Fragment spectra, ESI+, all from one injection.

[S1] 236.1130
  159.065|100 (C7H11O4+)
  218.117|13
  121.076|13
  190.123|6
  218.154|5
Annotation: [M+NH4]+ of C9H14O6, probably triacetin, CC(=O)OCC(COC(C)=O)OC(C)=O. This scan alone may not settle the call. Elutes at 1.6 min.
Structure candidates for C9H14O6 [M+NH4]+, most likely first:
  triacetin, CC(=O)OCC(COC(C)=O)OC(C)=O 76%
  1,1-diacetyloxypropan-2-yl acetate, CC(=O)OC(C)C(OC(C)=O)OC(C)=O 4%
  something else 20%

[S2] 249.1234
  249.124|100 (C13H17N2O3+ precursor)
  231.113|12 (C13H15N2O2+)
  231.149|11
  203.118|5 (C12H15N2O+)
  204.102|5 (C12H14NO2+)
  205.134|4 (C12H17N2O+)
  232.133|3
  232.095|3
  204.122|1
  176.106|1
  221.129|1 (C12H17N2O2+)
  231.077|1
  188.107|1 (C12H14NO+)
  186.092|1 (C12H12NO+)
Annotation: Ion formula probably C13H17N2O3+. Elutes at 2.1 min.

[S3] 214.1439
  214.143|100 (C11H20NO3+ precursor)
  141.000|52
  196.133|35 (C11H18NO2+)
  136.112|29 (C9H14N+)
  158.027|28
  119.086|21 (C9H11+)
  154.123|14 (C9H16NO+)
  133.101|14
  142.086|9 (C7H12NO2+)
  95.049|8 (C6H7O+)
  178.123|7 (C11H16NO+)
  168.137|6 (C10H18NO+)
  95.085|3 (C7H11+)
  93.070|2 (C7H9+)
Annotation: Likely formula C11H19NO3 ([M+H]+, ion C11H20NO3+). Elutes at 2.2 min.

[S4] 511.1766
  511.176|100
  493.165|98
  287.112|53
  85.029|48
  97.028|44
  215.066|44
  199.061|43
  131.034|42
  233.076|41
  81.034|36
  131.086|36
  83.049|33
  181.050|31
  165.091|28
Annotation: Mass differences fit H2O to 493.165. Tentative formulas, best first: C19H31N2O14+, score 0.85; C21H36O10PS+, score 0.09. Under C19H31N2O14+: main product ions: 493.165 C19H29N2O13+, 287.112 C13H19O7+, 233.076 C8H13N2O6+, 215.066 C8H11N2O5+, 199.061 C9H11O5+, 181.050 C9H9O4+, 165.091 C10H13O2+, 131.086 C10H11+, 131.034 C5H7O4+, 97.028 C5H5O2+, 85.029 C4H5O2+, 83.049 C5H7O+, 81.034 C5H5O+. Elutes at 1.9 min.

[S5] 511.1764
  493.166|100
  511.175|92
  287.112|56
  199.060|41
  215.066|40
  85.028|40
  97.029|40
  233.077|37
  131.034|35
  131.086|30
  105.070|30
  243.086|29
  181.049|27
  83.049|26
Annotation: Mass differences fit H2O to 493.166. Tentative formulas, best first: C19H31N2O14+, score 0.80. Under C19H31N2O14+: main product ions: 493.166 C19H29N2O13+, 287.112 C13H19O7+, 243.086 C11H15O6+, 233.077 C8H13N2O6+, 215.066 C8H11N2O5+, 199.060 C9H11O5+, 181.049 C9H9O4+, 131.086 C10H11+, 131.034 C5H7O4+, 105.070 C8H9+, 97.029 C5H5O2+, 85.028 C4H5O2+, 83.049 C5H7O+. Elutes at 1.6 min.

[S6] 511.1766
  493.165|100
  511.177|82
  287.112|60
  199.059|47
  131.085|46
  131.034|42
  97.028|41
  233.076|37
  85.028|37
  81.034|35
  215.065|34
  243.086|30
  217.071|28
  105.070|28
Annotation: Mass differences fit H2O to 493.165. Fragments with one fitting formula: 131.085 C10H11+, 131.034 C5H7O4+, 105.070 C8H9+, 97.028 C5H5O2+, 85.028 C4H5O2+, 81.034 C5H5O+. Elutes at 1.8 min.

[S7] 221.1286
  221.128|100 (C12H17N2O2+ precursor)
  203.082|13
  203.118|13 (C12H15N2O+)
  177.102|6 (C10H13N2O+)
  193.096|4 (C10H13N2O2+)
  176.107|4 (C11H14NO+)
  175.087|4 (C10H11N2O+)
  90.976|3
  120.080|3 (C8H10N+)
  190.109|3 (C11H14N2O+•)
  179.118|2 (C10H15N2O+)
  101.070|2 (C4H9N2O+)
  179.081|1 (C9H11N2O2+)
  161.096|1 (C11H13O+)
Annotation: Ion formula C12H17N2O2+; adduct and structure open. Elutes at 2.0 min.

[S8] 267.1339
  267.134|100 (C13H19N2O4+ precursor)
  150.078|29
  249.123|29 (C13H17N2O3+)
  138.091|11 (C8H12NO+)
  250.105|10
  221.129|9 (C12H17N2O2+)
  204.102|7 (C12H14NO2+)
  222.112|6 (C12H16NO3+)
  231.113|6 (C13H15N2O2+)
  180.102|5 (C10H14NO2+)
  249.163|5
  124.076|5 (C7H10NO+)
  110.060|3 (C6H8NO+)
  205.134|3 (C12H17N2O+)
Annotation: Ion formula C13H19N2O4+; adduct and structure open. Elutes at 2.3 min.

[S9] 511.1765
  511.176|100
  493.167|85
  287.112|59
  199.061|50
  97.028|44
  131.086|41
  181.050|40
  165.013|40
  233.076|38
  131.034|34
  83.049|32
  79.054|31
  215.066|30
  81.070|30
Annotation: Mass differences fit H2O to 493.167. Fragments with one fitting formula: 131.086 C10H11+, 131.034 C5H7O4+, 97.028 C5H5O2+, 83.049 C5H7O+, 81.070 C6H9+, 79.054 C6H7+. Tentative formulas, best first: C21H36O10PS+, score 0.09. Elutes at 1.4 min.

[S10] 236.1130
  159.065|100 (C7H11O4+)
  218.117|22
  111.044|9 (C6H7O2+)
  177.065|9
  191.080|7
  190.121|6
  218.154|6
  219.112|6
Annotation: [M+NH4]+ of C9H14O6, probably triacetin, CC(=O)OCC(COC(C)=O)OC(C)=O. This scan alone may not settle the call. Elutes at 1.9 min.
Structure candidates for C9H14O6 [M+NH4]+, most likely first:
  triacetin, CC(=O)OCC(COC(C)=O)OC(C)=O 76%
  1,1-diacetyloxypropan-2-yl acetate, CC(=O)OC(C)C(OC(C)=O)OC(C)=O 4%
  something else 20%

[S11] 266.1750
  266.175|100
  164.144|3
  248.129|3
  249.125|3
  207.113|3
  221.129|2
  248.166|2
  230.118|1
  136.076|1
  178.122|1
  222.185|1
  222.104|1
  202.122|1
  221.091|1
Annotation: Likely formula C15H23NO3 ([M+H]+, ion C15H24NO3+). Elutes at 2.0 min.

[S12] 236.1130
  159.065|100 (C7H11O4+)
  218.117|16
  111.044|7 (C6H7O2+)
  121.076|5
  176.106|5
Annotation: [M+NH4]+ of C9H14O6, probably triacetin, CC(=O)OCC(COC(C)=O)OC(C)=O. Elutes at 1.4 min.
Structure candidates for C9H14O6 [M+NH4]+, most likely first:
  triacetin, CC(=O)OCC(COC(C)=O)OC(C)=O 80%
  1,1-diacetyloxypropan-2-yl acetate, CC(=O)OC(C)C(OC(C)=O)OC(C)=O 4%
  something else 16%

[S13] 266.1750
  266.175|100 (C15H24NO3+ precursor)
  249.123|4
  164.144|4 (C11H18N+)
  207.113|3
  248.127|3
  206.117|2 (C12H16NO2+)
  221.129|2
  248.165|2 (C15H22NO2+)
  220.134|2 (C13H18NO2+)
  198.113|1 (C10H16NO3+)
  204.103|1 (C12H14NO2+)
  222.185|1 (C14H24NO+)
  202.123|1 (C13H16NO+)
  206.153|1 (C13H20NO+)
Annotation: Ion formula C15H24NO3+; adduct and structure open. Elutes at 2.2 min.

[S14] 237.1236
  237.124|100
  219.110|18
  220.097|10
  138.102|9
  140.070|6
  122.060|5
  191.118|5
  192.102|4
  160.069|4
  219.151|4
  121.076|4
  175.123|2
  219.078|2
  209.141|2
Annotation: Ion formula C12H17N2O3+; adduct and structure open. Elutes at 2.1 min.

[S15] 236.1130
  159.065|100 (C7H11O4+)
  218.116|15
  121.076|6
  111.044|6 (C6H7O2+)
  190.123|5
Annotation: [M+NH4]+ of C9H14O6, probably triacetin, CC(=O)OCC(COC(C)=O)OC(C)=O. Elutes at 1.8 min.
Structure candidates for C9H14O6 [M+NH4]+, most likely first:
  triacetin, CC(=O)OCC(COC(C)=O)OC(C)=O 79%
  1,1-diacetyloxypropan-2-yl acetate, CC(=O)OC(C)C(OC(C)=O)OC(C)=O 4%
  something else 17%

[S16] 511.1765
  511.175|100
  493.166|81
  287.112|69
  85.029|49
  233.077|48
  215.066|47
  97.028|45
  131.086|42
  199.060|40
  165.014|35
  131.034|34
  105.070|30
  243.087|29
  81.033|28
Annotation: Mass differences fit H2O to 493.166. Tentative formulas, best first: C19H31N2O14+, score 0.81. Under C19H31N2O14+: assigned ions: 493.166 C19H29N2O13+, 287.112 C13H19O7+, 243.087 C11H15O6+, 233.077 C8H13N2O6+, 215.066 C8H11N2O5+, 199.060 C9H11O5+, 165.014 C3H5N2O6+, 131.086 C10H11+, 131.034 C5H7O4+, 105.070 C8H9+, 97.028 C5H5O2+, 85.029 C4H5O2+, 81.033 C5H5O+. Elutes at 1.7 min.

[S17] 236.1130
  159.065|100 (C7H11O4+)
  121.076|16
  218.116|14
Annotation: [M+NH4]+ of C9H14O6, probably triacetin, CC(=O)OCC(COC(C)=O)OC(C)=O. Elutes at 1.7 min.
Structure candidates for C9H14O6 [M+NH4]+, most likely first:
  triacetin, CC(=O)OCC(COC(C)=O)OC(C)=O 79%
  1,1-diacetyloxypropan-2-yl acetate, CC(=O)OC(C)C(OC(C)=O)OC(C)=O 4%
  something else 17%

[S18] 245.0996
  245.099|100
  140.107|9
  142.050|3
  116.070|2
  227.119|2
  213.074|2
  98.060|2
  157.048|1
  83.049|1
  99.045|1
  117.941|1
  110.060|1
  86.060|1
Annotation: Mass differences fit CH4O to 213.074. Fragments with one fitting formula: 140.107 C8H14NO+, 116.070 C5H10NO2+, 110.060 C6H8NO+, 98.060 C5H8NO+, 86.060 C4H8NO+, 83.049 C5H7O+. Elutes at 1.8 min.

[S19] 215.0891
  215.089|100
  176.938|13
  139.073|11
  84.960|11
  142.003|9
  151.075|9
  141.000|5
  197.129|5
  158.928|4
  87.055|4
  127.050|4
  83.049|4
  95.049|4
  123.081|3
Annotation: Ion formula probably C8H16NaO5+. This spectrum alone may not be enough to confirm it. Elutes at 1.5 min.

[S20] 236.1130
  159.065|100 (C7H11O4+)
  218.118|25
  190.122|7
  219.112|6
  218.153|6
  111.044|6 (C6H7O2+)
  177.065|5
Annotation: [M+NH4]+ of C9H14O6, probably triacetin, CC(=O)OCC(COC(C)=O)OC(C)=O. Elutes at 2.0 min.
Structure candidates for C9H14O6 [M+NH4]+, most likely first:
  triacetin, CC(=O)OCC(COC(C)=O)OC(C)=O 79%
  1,1-diacetyloxypropan-2-yl acetate, CC(=O)OC(C)C(OC(C)=O)OC(C)=O 4%
  something else 17%

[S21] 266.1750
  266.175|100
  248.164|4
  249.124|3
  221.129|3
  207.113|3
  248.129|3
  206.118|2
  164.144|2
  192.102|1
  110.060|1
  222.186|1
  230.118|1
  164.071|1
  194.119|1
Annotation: Ion formula C15H24NO3+; adduct and structure open. Elutes at 2.1 min.

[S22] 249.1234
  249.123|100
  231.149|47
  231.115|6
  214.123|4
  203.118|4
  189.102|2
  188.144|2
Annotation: Ion formula C13H17N2O3+; adduct and structure open. Elutes at 2.5 min.

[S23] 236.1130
  159.065|100 (C7H11O4+)
  218.116|11
  121.076|8
Annotation: [M+NH4]+ of C9H14O6, probably triacetin, CC(=O)OCC(COC(C)=O)OC(C)=O. Elutes at 1.5 min.
Structure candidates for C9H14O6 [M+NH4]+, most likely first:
  triacetin, CC(=O)OCC(COC(C)=O)OC(C)=O 79%
  1,1-diacetyloxypropan-2-yl acetate, CC(=O)OC(C)C(OC(C)=O)OC(C)=O 4%
  something else 17%

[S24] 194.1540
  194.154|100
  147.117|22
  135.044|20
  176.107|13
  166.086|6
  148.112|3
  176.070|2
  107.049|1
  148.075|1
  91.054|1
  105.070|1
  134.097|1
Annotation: Likely formula C12H19NO ([M+H]+, ion C12H20NO+). Elutes at 2.0 min.

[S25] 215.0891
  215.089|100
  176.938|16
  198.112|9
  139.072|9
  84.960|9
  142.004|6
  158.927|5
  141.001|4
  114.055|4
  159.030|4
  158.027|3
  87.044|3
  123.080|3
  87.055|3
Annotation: Ion formula probably C8H16NaO5+. This spectrum alone may not be enough to confirm it. Elutes at 1.6 min.

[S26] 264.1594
  264.160|100 (C15H22NO3+ precursor)
  246.110|6
  246.148|4 (C15H20NO2+)
  218.118|3 (C13H16NO2+)
  190.122|3 (C12H16NO+)
  247.108|3
  232.117|2
  204.139|2 (C13H18NO+)
  219.113|2
  204.102|2 (C12H14NO2+)
  228.102|2
  176.107|1 (C11H14NO+)
  166.086|1 (C9H12NO2+)
  202.053|1
Annotation: Ion formula probably C15H22NO3+. Elutes at 2.5 min.

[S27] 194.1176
  194.117|100 (C11H16NO2+ precursor)
  147.117|32
  176.107|30 (C11H14NO+)
  135.044|28 (C8H7O2+)
  166.086|9 (C9H12NO2+)
  148.112|4 (C10H14N+)
  162.092|3 (C10H12NO+)
  159.117|3
  176.070|2
  107.049|2 (C7H7O+)
  91.054|2 (C7H7+)
Annotation: Ion formula C11H16NO2+; adduct and structure open. Elutes at 2.1 min.

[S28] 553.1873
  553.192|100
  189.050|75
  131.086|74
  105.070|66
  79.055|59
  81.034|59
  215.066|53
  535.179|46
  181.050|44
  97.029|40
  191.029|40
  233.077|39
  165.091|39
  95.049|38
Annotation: Tentative formulas, best first: C21H33N2O15+, score 0.80. Top candidate: [M+H]+ of C21H32N2O15. Under C21H33N2O15+: assigned ions: 233.077 C8H13N2O6+, 215.066 C8H11N2O5+, 191.029 C5H7N2O6+, 189.050 C6H9N2O5+, 181.050 C9H9O4+, 165.091 C10H13O2+, 131.086 C10H11+, 105.070 C8H9+, 97.029 C5H5O2+, 95.049 C6H7O+, 81.034 C5H5O+, 79.055 C6H7+. Elutes at 2.3 min.

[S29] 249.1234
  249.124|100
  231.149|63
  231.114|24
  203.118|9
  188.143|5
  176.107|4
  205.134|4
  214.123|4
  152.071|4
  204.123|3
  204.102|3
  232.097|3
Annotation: Ion formula probably C13H17N2O3+. Elutes at 2.3 min.

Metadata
Source given for the study: environmental samples
Acquired on: Q Exactive
Extract: solid phase extraction (PPL), methanol
Material: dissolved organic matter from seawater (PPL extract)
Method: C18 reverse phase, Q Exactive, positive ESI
Data set: Lab ETNP 2017 and 2018
Tags: DOM, marine metabolomes
